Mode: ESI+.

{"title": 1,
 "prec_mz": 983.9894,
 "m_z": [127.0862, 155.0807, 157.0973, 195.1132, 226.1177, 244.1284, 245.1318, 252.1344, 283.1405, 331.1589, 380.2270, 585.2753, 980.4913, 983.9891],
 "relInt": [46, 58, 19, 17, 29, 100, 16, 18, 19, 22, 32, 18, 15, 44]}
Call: Not annotated. RT 171 s.

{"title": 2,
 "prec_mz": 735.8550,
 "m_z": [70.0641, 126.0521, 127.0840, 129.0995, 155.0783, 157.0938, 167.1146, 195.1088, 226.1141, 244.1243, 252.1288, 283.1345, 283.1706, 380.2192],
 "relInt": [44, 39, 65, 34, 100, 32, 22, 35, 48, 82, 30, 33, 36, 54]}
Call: Small ions: 70.0641 C4H8N+. Possible markers: 70.0641 (proline immonium). RT 172 s.

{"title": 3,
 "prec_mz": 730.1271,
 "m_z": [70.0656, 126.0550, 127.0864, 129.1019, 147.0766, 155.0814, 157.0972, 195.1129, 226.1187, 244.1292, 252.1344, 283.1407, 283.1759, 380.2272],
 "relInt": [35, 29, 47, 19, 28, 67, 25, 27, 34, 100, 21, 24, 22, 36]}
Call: Small ions: 70.0656 C4H8N+. Possible markers: 70.0656 (proline immonium). RT 173 s.

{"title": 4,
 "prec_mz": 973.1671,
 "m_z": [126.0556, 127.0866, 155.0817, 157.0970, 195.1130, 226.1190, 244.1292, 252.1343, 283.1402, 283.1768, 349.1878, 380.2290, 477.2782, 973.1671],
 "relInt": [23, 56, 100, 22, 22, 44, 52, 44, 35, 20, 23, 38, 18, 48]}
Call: Unassigned. RT 173 s.

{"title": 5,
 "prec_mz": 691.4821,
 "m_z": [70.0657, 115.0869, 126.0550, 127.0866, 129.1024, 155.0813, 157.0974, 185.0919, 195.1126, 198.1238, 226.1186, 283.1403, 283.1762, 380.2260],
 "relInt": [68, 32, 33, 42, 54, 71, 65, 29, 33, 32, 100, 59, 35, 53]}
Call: Small ions: 115.0869 C5H11N2O+, 70.0657 C4H8N+. Possible markers: 70.0657 (proline immonium). RT 174 s.

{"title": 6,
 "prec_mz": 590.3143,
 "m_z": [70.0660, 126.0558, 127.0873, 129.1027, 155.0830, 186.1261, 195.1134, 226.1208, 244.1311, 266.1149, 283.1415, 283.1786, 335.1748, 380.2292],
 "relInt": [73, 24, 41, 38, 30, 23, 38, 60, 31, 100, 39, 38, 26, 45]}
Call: Small ions: 70.0660 C4H8N+. Possible markers: 70.0660 (proline immonium). RT 175 s.

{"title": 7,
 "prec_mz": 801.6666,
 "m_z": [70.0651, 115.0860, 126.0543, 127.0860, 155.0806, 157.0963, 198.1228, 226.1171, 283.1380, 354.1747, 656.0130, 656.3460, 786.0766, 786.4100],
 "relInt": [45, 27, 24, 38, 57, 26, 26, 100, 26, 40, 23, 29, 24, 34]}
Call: Small ions: 115.0860 C5H11N2O+, 70.0651 C4H8N+. Possible markers: 70.0651 (proline immonium). RT 183 s.

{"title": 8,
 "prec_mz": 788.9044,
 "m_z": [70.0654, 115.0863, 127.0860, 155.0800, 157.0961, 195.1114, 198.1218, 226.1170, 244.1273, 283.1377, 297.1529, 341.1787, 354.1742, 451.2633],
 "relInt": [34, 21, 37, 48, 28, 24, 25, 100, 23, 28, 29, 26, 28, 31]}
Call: Small ions: 115.0863 C5H11N2O+, 70.0654 C4H8N+. Possible markers: 70.0654 (proline immonium). RT 183 s.

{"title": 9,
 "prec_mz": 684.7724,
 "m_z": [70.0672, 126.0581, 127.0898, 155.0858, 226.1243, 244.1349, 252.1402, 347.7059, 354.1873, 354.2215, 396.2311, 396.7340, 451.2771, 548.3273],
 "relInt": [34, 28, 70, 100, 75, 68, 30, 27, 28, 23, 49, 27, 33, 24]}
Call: Small ions: 70.0672 C4H8N+. Possible markers: 70.0672 (proline immonium). RT 185 s.

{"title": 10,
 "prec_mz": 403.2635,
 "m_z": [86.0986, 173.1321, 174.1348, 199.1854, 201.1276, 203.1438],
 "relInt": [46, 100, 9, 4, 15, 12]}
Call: Small ions: 86.0986 C5H12N+. Possible markers: 86.0986 (leucine or isoleucine immonium). Tentative formulas, best first: C20H39N2O4S+ (84% of fragment height). RT 188 s.

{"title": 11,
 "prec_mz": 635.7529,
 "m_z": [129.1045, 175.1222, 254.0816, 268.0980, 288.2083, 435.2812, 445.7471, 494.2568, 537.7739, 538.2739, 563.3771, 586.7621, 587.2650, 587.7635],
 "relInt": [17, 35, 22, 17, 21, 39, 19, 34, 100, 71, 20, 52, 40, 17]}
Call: Mass differences fit H3PO4 to 537.7739. Small ions: 129.1045 C6H13N2O+. RT 189 s.

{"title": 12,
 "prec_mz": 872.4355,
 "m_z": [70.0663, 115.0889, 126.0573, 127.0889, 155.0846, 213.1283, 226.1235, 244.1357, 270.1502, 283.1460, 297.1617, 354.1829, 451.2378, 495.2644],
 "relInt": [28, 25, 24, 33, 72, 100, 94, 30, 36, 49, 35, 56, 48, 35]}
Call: Small ions: 70.0663 C4H8N+. Possible markers: 70.0663 (proline immonium). RT 190 s.

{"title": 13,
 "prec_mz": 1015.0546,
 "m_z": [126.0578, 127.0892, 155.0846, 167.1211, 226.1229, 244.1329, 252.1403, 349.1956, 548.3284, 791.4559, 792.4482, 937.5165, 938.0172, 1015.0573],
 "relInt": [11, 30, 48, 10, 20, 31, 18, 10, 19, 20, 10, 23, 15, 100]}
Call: Unassigned. RT 190 s.

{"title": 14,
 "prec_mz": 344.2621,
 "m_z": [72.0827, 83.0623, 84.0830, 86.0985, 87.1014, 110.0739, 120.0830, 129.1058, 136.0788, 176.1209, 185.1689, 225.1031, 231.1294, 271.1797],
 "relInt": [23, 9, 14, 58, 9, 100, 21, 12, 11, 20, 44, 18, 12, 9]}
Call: Small ions: 86.0985 C5H12N+, 83.0623 C4H7N2+, 72.0827 C4H10N+. Possible markers: 86.0985 (leucine or isoleucine immonium). RT 209 s.

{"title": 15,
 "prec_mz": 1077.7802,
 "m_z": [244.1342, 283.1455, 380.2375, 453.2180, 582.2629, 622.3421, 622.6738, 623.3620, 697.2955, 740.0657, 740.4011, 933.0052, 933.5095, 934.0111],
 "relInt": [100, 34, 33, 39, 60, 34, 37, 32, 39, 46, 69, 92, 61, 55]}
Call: Not annotated. RT 213 s.

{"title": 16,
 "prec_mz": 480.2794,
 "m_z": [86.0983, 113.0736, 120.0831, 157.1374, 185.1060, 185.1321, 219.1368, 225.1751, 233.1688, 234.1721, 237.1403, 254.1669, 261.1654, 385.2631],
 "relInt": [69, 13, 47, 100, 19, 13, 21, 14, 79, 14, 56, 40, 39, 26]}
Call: Small ions: 86.0983 C5H12N+. Possible markers: 86.0983 (leucine or isoleucine immonium). RT 215 s.

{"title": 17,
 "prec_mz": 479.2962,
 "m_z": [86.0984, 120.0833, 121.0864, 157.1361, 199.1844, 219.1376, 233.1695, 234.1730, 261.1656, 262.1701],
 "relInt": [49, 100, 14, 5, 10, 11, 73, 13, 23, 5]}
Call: Small ions: 86.0984 C5H12N+. Possible markers: 86.0984 (leucine or isoleucine immonium). Tentative formulas, best first: C26H43N2O4S+ (89% of fragment height). RT 217 s.

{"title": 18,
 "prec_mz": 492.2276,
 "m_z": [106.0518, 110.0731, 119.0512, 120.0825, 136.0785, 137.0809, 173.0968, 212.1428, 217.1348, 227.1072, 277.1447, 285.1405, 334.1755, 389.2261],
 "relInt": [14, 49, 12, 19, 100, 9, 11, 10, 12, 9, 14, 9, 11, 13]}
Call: Unknown. RT 218 s.

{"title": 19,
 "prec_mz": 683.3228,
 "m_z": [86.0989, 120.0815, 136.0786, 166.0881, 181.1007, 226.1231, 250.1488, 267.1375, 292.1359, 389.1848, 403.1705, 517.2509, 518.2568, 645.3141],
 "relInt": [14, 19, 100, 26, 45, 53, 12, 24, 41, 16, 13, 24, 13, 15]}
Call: Not annotated. RT 219 s.

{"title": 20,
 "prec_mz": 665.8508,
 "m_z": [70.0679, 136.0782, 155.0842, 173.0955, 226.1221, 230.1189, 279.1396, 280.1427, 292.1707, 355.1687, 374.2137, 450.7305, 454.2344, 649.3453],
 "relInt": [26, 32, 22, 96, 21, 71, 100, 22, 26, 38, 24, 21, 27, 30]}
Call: Unassigned. RT 219 s.

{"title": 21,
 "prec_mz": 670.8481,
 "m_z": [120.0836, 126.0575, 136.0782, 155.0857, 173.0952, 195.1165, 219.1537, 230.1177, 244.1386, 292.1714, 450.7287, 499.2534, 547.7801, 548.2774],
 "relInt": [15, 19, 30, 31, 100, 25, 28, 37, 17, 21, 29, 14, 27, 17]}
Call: Unknown. RT 221 s.

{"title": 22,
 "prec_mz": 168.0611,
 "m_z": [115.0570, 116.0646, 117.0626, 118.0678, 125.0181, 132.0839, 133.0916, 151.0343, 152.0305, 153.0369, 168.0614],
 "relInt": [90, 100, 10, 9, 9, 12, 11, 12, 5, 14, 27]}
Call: Mass differences fit NH3 to 151.0343, HCl to 132.0839. RT 225 s.

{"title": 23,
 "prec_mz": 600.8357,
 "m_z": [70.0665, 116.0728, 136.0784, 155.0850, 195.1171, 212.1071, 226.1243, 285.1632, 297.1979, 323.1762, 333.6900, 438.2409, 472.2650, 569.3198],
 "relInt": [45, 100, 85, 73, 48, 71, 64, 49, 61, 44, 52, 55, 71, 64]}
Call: Small ions: 116.0728 C5H10NO2+, 70.0665 C4H8N+. Possible markers: 70.0665 (proline immonium). RT 228 s.

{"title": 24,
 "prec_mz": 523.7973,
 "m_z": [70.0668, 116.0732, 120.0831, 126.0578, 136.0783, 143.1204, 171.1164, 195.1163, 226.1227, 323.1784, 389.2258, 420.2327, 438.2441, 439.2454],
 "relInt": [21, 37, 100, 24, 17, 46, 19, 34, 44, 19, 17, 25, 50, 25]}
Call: Small ions: 70.0668 C4H8N+. Possible markers: 70.0668 (proline immonium). RT 228 s.

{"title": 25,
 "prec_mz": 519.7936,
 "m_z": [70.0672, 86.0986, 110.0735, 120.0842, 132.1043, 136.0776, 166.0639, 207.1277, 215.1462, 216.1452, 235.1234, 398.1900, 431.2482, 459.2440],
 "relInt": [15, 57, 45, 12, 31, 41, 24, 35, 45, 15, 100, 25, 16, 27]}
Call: Small ions: 86.0986 C5H12N+, 70.0672 C4H8N+. Possible markers: 86.0986 (leucine or isoleucine immonium). RT 235 s.

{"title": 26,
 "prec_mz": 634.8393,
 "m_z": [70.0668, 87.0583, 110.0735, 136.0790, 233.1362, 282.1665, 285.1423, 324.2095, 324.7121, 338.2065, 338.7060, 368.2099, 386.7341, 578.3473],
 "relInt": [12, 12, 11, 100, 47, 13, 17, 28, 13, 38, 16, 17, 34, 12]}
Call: Small ions: 70.0668 C4H8N+. RT 240 s.

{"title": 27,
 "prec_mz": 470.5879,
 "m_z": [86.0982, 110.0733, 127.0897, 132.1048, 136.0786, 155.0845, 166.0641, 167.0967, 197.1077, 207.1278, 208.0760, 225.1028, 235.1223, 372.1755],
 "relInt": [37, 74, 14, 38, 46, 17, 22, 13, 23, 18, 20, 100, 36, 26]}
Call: Small ions: 86.0982 C5H12N+. Possible markers: 86.0982 (leucine or isoleucine immonium). RT 243 s.

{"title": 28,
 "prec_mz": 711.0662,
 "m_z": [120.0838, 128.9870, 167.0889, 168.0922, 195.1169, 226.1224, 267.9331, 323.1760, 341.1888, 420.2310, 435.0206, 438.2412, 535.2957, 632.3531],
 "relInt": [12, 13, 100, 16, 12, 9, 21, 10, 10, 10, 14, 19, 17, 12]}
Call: No confident match or formula. RT 250 s.

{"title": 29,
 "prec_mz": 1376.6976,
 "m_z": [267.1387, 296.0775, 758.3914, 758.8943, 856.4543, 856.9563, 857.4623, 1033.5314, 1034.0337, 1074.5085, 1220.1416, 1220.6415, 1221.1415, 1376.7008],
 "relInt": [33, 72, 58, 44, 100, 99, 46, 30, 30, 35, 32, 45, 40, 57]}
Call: Not annotated. RT 250 s.

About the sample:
Sample origin: Homo sapiens
Acquired on: maXis
Preparation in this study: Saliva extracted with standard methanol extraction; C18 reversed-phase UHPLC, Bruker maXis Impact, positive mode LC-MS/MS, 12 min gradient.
Material: saliva
Treatment: before tooth brushing
Time: time point 8
Extract: methanol
Study: SEED - Saliva Metabolomics
Tags: SEED, Saliva
